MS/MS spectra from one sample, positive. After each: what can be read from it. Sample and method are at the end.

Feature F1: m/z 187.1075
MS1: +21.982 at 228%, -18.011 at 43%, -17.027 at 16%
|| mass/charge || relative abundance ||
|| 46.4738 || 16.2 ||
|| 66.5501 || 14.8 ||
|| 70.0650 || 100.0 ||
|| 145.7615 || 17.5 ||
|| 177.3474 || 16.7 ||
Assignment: Ion C8H15N2O3+, likely [M+H]+ of C8H14N2O3; structure open. Likely class: Carboxylic acids and derivatives. This scan alone may not settle the call. Observed at 19.7 min. CE 50.
Structure candidates for C8H14N2O3 [M+H]+, most likely first: Alanyl-proline, CC(N)C(=O)N1CCCC1C(=O)O: 0.31 | Methyl prolylglycinate, COC(=O)CNC(=O)C1CCCN1: 0.04 | not listed: 0.65
Fragment ions: 70.0650: C4H8N+

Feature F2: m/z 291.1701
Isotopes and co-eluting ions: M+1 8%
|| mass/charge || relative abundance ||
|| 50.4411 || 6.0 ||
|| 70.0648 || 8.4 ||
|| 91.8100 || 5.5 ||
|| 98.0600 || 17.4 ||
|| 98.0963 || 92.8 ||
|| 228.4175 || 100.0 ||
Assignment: The ion is C16H23N2O3+. Likely class: Benzene and substituted derivatives. Observed at 19.7 min. CE 50.
Fragment ions: 70.0648: C4H8N+ | 98.0600: C5H8NO+ | 98.0963: C6H12N+

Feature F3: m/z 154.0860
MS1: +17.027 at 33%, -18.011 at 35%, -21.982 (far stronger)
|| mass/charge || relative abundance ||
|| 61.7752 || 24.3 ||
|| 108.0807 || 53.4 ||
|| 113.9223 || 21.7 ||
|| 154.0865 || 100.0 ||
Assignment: The ion is C8H12NO2+. This scan alone may not settle the call. Observed at 19.7 min. CE 50.
Fragment ions: 108.0807: C7H10N+ (CH2O2 lost) | 154.0865: C8H12NO2+ precursor

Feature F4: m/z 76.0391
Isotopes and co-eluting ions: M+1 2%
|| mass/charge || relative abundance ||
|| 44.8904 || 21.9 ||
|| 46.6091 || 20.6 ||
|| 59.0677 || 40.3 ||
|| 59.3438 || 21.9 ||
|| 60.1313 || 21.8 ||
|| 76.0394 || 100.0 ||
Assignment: Tentative composition C2H6NO2+. This scan alone may not settle the call. Observed at 19.7 min. CE 50.

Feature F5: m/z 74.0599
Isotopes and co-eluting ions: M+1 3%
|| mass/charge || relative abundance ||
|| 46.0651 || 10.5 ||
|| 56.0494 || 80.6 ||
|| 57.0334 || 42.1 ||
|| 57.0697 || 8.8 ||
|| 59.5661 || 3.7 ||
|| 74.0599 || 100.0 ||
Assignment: Ion C3H8NO+, likely [M+H]+ of C3H7NO; structure open. Observed at 19.7 min. CE 50.
Structure candidates for C3H7NO [M+H]+, most likely first: Aminoacetone, CC(=O)CN: 0.39 | Propanamide, CCC(N)=O: 0.09 | 2-aminoprop-2-en-1-ol, C=C(N)CO: 0.03 | not listed: 0.49
Fragment ions: 46.0651: C2H8N+ (CO lost) | 56.0494: C3H6N+ (H2O lost) | 57.0334: C3H5O+ (NH3 lost) | 74.0599: C3H8NO+ precursor

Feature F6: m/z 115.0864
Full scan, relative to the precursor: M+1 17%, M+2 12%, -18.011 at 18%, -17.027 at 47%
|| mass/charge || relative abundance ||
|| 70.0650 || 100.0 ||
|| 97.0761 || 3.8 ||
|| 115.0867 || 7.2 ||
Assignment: The ion is C5H11N2O+. Likely class: Carboxylic acids and derivatives. Observed at 19.7 min. CE 50.
Structure candidates, most likely first: 3-aminopiperidin-2-one, NC1CCCNC1=O as [M+H]+: 0.27 | Ornithine, NCCCC(N)C(=O)O as [M+H-H2O]+: 0.27 | prolinamide, NC(=O)C1CCCN1 as [M+H]+: 0.07 | not listed: 0.39
Fragment ions: 70.0650: C4H8N+ (CH3NO lost) | 115.0867: C5H11N2O+ precursor

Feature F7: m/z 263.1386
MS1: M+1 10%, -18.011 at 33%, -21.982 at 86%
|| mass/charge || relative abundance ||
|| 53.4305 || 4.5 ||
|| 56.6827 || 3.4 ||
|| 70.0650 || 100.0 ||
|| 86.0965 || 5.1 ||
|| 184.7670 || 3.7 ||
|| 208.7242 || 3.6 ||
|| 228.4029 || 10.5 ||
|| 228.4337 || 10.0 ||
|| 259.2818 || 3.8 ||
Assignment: Tentative composition C14H19N2O3+. Observed at 19.7 min. CE 50.
Structure candidates for C14H18N2O3 [M+H]+, most likely first: Prolylyphenylalanine, O=C(O)C(Cc1ccccc1)NC(=O)C1CCCN1: 0.29 | not listed: 0.71
Fragment ions: 70.0650: C4H8N+ | 86.0965: C5H12N+

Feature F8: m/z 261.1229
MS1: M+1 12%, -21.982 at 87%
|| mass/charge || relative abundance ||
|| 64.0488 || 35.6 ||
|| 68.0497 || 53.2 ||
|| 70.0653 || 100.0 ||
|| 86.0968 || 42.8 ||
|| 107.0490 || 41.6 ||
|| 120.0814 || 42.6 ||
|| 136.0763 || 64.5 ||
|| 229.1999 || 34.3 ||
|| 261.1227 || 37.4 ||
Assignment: Likely cyclo(tyrosyl-prolyl), O=C1NC(Cc2ccc(O)cc2)C(=O)N2CCCC12 or a close isomer (C14H16N2O3, [M+H]+). Likely class: Carboxylic acids and derivatives. Observed at 19.7 min. CE 50.
Structure candidates for C14H16N2O3 [M+H]+, most likely first: cyclo(tyrosyl-prolyl), O=C1NC(Cc2ccc(O)cc2)C(=O)N2CCCC12: 0.36 | O=C1NC2CCCN(C2=O)C1Cc1ccc(O)cc1: 0.04 | not listed: 0.60
Fragment ions: 68.0497: C4H6N+ | 70.0653: C4H8N+ | 86.0968: C5H12N+ | 107.0490: C7H7O+ | 120.0814: C8H10N+ | 136.0763: C8H10NO+ | 261.1227: C14H17N2O3+ precursor

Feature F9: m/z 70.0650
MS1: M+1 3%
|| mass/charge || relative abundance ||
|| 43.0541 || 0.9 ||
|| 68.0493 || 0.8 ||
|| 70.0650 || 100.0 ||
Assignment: The ion is C4H8N+. Possibly formed in the source. Observed at 19.7 min. CE 50.
Fragment ions: 43.0541: C3H7+ (HCN lost) | 70.0650: C4H8N+ precursor

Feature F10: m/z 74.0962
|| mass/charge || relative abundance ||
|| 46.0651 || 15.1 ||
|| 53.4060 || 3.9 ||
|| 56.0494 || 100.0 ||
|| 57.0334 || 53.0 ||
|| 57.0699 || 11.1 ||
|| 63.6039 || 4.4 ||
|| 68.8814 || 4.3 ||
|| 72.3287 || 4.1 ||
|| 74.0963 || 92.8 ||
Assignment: Ion C4H12N+, likely [M+H]+ of C4H11N; structure open. The spectrum may be mixed. Observed at 19.7 min. CE 50.

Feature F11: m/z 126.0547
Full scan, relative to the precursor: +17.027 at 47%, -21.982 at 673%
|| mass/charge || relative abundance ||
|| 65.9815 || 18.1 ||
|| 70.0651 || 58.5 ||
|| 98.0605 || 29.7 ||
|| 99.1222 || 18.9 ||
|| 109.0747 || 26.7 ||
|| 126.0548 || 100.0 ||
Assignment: Ion C6H8NO2+, likely [M+H]+ of C6H7NO2; structure open. Observed at 19.7 min. CE 50.
Fragment ions: 70.0651: C4H8N+ (C2O2 lost) | 98.0605: C5H8NO+ (CO lost) | 126.0548: C6H8NO2+ precursor

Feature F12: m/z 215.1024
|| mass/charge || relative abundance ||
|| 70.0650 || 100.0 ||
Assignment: Ion C9H15N2O4+, likely [M+H]+ of C9H14N2O4; structure open. The spectrum may be mixed. Observed at 19.7 min. CE 50.
Fragment ions: 70.0650: C4H8N+

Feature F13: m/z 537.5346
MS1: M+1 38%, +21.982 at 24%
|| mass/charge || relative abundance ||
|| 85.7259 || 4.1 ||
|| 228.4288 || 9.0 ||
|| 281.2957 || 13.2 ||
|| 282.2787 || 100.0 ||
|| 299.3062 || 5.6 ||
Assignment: Ion C34H69N2O2+, likely [M+H]+ of C34H68N2O2; structure open. Likely class: Fatty Acyls. Observed at 19.7 min. CE 50.
Structure candidates for C34H68N2O2 [M+H]+, most likely first: N-[2-(hexadecanoylamino)ethyl]hexadecanamide, CCCCCCCCCCCCCCCC(=O)NCCNC(=O)CCCCCCCCCCCCCCC: 0.56 | 2-hexyl-N-[2-(2-hexyldecanoylamino)ethyl]decanamide, CCCCCCCCC(CCCCCC)C(=O)NCCNC(=O)C(CCCCCC)CCCCCCCC: 0.04 | not listed: 0.40
Fragment ions: 281.2957: C18H37N2+ | 282.2787: C18H36NO+ | 299.3062: C18H39N2O+

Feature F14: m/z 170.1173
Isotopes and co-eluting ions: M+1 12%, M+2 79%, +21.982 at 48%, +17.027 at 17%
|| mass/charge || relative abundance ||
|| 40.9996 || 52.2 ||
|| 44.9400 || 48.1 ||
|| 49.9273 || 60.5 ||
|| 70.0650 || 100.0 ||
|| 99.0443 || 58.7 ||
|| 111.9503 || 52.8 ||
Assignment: Ion C9H16NO2+, likely [M+H]+ of C9H15NO2; structure open. Observed at 19.7 min. CE 50.

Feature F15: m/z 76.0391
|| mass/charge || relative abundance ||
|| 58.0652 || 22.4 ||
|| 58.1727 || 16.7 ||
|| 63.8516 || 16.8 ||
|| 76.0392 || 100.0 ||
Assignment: Tentative composition C2H6NO2+. This scan alone may not settle the call. Observed at 19.7 min. CE 50.

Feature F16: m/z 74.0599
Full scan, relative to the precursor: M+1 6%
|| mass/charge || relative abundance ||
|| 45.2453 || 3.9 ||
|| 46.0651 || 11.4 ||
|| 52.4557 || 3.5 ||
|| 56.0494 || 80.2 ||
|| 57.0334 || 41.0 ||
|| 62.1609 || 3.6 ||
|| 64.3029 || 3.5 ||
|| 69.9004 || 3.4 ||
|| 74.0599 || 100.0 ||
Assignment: Ion C3H8NO+, likely [M+H]+ of C3H7NO; structure open. Observed at 19.8 min. CE 50.
Structure candidates for C3H7NO [M+H]+, most likely first: Aminoacetone, CC(=O)CN: 0.39 | Propanamide, CCC(N)=O: 0.09 | 2-aminoprop-2-en-1-ol, C=C(N)CO: 0.03 | not listed: 0.49
Fragment ions: 46.0651: C2H8N+ (CO lost) | 56.0494: C3H6N+ (H2O lost) | 57.0334: C3H5O+ (NH3 lost) | 74.0599: C3H8NO+ precursor

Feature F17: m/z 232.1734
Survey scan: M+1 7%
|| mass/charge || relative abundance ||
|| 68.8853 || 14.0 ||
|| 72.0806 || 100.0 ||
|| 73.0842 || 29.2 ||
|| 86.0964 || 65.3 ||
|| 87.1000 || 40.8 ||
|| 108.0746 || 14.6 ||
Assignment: [M+H]+ of C11H22N2O3; a weak lead is ValylIsoleucine, CCC(C)C(NC(=O)C(N)C(C)C)C(=O)O or something close to it. Likely class: Carboxylic acids and derivatives. What was isolated is the M+1 isotope of that ion. Observed at 19.8 min. CE 50.

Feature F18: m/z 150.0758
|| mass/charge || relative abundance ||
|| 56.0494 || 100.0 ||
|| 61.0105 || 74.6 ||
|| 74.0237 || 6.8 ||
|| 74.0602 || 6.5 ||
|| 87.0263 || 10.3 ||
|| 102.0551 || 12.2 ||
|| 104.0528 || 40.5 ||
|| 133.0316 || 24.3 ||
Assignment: Ion C5H12NO4+, likely [M+H]+ of C5H11NO4; structure open. Much of the strong signal is not assigned to this ion. The spectrum may be mixed. Observed at 19.8 min. CE 50.

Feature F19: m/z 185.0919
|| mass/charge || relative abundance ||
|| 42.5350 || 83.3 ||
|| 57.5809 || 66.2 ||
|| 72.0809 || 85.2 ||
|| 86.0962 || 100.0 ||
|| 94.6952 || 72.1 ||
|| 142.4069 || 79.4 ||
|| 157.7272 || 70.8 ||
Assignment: Ion C8H13N2O3+, likely [M+H]+ of C8H12N2O3; structure open. Much of the strong signal is not assigned to this ion. The spectrum may be mixed. Observed at 19.8 min. CE 50.

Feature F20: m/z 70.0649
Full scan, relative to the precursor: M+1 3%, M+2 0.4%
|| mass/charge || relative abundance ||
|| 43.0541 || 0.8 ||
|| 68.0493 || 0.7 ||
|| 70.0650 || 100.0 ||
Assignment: The ion is C4H8N+. Observed at 19.8 min. CE 50.
Fragment ions: 43.0541: C3H7+ (HCN lost) | 70.0650: C4H8N+ precursor

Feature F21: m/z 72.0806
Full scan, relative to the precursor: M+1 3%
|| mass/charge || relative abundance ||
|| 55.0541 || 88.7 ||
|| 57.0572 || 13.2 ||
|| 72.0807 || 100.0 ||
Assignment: The ion is C4H10N+. Possibly formed in the source. Observed at 19.8 min. CE 50.
Fragment ions: 55.0541: C4H7+ (NH3 lost) | 72.0807: C4H10N+ precursor

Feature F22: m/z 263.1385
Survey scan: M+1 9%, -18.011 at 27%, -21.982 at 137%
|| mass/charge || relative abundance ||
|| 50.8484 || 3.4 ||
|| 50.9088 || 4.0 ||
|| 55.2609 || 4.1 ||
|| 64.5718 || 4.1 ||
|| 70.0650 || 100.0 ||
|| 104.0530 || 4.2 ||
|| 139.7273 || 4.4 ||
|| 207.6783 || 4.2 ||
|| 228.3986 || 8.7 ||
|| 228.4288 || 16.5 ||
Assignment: Ion C14H19N2O3+, likely [M+H]+ of C14H18N2O3; structure open. This scan alone may not settle the call. Observed at 19.8 min. CE 50.
Structure candidates for C14H18N2O3 [M+H]+, most likely first: Prolylyphenylalanine, O=C(O)C(Cc1ccccc1)NC(=O)C1CCCN1: 0.29 | not listed: 0.71
Fragment ions: 70.0650: C4H8N+

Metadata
Acquired on: Thermo Orbitrap Exploris 240
Run type: pooled QC
Sample: material: Bacterial cells
Data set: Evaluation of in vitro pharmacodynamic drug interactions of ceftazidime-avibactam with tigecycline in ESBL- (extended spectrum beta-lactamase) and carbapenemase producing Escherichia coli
